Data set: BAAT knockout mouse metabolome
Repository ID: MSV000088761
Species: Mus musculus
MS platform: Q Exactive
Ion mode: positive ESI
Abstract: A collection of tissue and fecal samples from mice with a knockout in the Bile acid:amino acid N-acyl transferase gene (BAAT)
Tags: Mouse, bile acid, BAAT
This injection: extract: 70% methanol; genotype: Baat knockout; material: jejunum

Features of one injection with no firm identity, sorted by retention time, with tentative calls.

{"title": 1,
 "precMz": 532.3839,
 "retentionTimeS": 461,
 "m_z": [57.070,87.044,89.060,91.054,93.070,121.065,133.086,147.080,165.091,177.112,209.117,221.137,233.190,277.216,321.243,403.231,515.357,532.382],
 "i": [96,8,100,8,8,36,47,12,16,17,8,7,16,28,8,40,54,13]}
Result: Likely CC(C)(C)CC(C)(C)c1ccc(OCCOCCOCCOCCOCCOCCOCCO)cc1 (C28H50O8, [M+NH4]+). Class: Benzene and substituted derivatives. Estimated probability 0.75.
Ranked candidates for C28H50O8 [M+NH4]+: CC(C)(C)CC(C)(C)c1ccc(OCCOCCOCCOCCOCCOCCOCCO)cc1, p=0.75; none of these, p=0.25

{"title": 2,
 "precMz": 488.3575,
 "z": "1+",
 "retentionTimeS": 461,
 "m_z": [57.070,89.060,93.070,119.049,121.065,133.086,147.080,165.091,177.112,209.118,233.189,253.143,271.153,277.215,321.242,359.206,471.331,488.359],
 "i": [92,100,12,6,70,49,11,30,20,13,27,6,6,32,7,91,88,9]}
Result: Likely CC(C)(C)CC(C)(C)c1ccc(OCCOCCOCCOCCOCCOCCO)cc1 (C26H46O7, [M+NH4]+). Estimated probability 0.78.
Ranked candidates for C26H46O7 [M+NH4]+: CC(C)(C)CC(C)(C)c1ccc(OCCOCCOCCOCCOCCOCCO)cc1, p=0.78; none of these, p=0.22

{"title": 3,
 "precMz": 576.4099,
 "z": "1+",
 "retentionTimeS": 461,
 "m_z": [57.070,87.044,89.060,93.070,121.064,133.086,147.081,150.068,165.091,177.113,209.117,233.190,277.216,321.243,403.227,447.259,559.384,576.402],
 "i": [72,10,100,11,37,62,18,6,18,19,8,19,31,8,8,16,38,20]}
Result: Tentatively Anapoe-X-114, CC(C)(C)CC(C)(C)c1ccc(OCCOCCOCCOCCOCCOCCOCCOCCO)cc1 (C30H54O9, [M+NH4]+). Estimated probability 0.54.
Ranked candidates for C30H54O9 [M+NH4]+: Anapoe-X-114, CC(C)(C)CC(C)(C)c1ccc(OCCOCCOCCOCCOCCOCCOCCOCCO)cc1, p=0.54; CCCCCCCCc1ccc(OCCOCCOCCOCCOCCOCCOCCOCCO)cc1, p=0.11; none of these, p=0.35

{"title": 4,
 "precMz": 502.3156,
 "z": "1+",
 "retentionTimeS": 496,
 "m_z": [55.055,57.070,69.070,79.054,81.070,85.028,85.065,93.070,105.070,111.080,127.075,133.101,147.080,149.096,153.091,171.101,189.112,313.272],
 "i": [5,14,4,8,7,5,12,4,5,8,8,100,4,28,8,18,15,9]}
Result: Likely CCCc1ccc(C2OC(C(O)CO)C3OC(c4ccc(CCC)cc4)OC(CCC)C3O2)cc1 (C29H40O6, [M+NH4]+). Class: Benzene and substituted derivatives. Estimated probability 0.80.
Ranked candidates for C29H40O6 [M+NH4]+: CCCc1ccc(C2OC(C(O)CO)C3OC(c4ccc(CCC)cc4)OC(CCC)C3O2)cc1, p=0.80; none of these, p=0.20

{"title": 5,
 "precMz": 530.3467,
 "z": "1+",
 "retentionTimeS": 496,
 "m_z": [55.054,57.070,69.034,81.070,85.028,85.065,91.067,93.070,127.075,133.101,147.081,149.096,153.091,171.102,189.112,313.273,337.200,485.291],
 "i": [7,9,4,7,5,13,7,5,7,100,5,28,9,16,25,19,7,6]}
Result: Likely formula C31H44O6 ([M+NH4]+, ion C31H48NO6+). Class: Benzene and substituted derivatives. Estimated probability 0.88.

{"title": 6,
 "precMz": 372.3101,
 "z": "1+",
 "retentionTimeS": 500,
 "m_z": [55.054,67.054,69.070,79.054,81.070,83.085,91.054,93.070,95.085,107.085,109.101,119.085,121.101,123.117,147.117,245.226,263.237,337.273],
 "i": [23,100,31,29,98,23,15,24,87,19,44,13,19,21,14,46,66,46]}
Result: Tentatively the lipid MG 18:2 (C21H38O4, [M+NH4]+). Estimated probability 0.51.

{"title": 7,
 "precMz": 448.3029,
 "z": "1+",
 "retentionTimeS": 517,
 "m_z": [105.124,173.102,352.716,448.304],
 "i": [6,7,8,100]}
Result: Composition C24H43NNaO5+; not identified further. This ion alone may not settle the call.

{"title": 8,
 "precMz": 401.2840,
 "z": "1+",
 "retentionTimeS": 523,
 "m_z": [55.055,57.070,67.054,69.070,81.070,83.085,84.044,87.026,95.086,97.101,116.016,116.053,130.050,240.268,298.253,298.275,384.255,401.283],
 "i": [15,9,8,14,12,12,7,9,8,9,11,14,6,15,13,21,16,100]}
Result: Likely formula C21H40N2O3S ([M+H]+, ion C21H41N2O3S+). Estimated probability 0.86.
Ranked candidates for C21H40N2O3S [M+H]+: CCCCCCCCCCCCCCCC1NC(C(=O)NCC(=O)O)CS1 (in silico), p=0.19; none of these, p=0.81

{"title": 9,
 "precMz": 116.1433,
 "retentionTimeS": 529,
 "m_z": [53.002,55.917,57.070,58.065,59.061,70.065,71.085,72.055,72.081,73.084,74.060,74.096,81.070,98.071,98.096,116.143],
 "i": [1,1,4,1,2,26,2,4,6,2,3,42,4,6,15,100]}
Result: Composition C7H18N+; not identified further. This scan alone may not settle the call.

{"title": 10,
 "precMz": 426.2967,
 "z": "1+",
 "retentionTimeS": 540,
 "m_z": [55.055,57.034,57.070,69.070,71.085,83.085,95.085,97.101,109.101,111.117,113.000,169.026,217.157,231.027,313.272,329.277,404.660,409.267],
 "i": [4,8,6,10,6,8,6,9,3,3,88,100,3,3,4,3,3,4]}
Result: Tentative composition C20H45NO6P+. This ion alone may not settle the call. Estimated probability 0.76.

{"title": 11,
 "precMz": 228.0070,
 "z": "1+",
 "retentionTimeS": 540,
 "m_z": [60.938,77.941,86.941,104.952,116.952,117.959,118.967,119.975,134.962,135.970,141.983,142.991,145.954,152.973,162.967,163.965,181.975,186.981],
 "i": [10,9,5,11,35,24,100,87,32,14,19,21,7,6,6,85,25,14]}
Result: Reads as inorganic or metal-containing ion. Estimated probability 0.80.

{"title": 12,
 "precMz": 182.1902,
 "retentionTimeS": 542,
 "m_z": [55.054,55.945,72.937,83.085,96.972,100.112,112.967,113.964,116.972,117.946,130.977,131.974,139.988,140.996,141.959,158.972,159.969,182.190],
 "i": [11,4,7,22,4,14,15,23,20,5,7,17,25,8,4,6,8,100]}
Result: Composition C12H24N+; not identified further.

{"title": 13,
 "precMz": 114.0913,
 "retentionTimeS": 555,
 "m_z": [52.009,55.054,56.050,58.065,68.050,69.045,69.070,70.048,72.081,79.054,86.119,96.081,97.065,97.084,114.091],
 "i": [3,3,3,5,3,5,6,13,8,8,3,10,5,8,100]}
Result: Composition C6H12NO+; not identified further. Estimated probability 1.00.
Ranked candidates: Caprolactam, OC1=NCCCCC1 as [M+H]+, p=0.38; Aminocaproic acid, NCCCCCC(=O)O as [M+H-H2O]+, p=0.04; none of these, p=0.58

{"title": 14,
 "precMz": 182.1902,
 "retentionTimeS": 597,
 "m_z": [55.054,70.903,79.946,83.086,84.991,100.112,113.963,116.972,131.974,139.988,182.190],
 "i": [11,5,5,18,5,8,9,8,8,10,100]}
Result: Composition C12H24N+; not identified further.

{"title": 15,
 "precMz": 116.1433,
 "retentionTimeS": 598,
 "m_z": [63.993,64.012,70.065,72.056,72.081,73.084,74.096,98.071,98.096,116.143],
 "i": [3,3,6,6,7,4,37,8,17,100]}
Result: Likely formula C7H17N ([M+H]+, ion C7H18N+). Estimated probability 0.81.
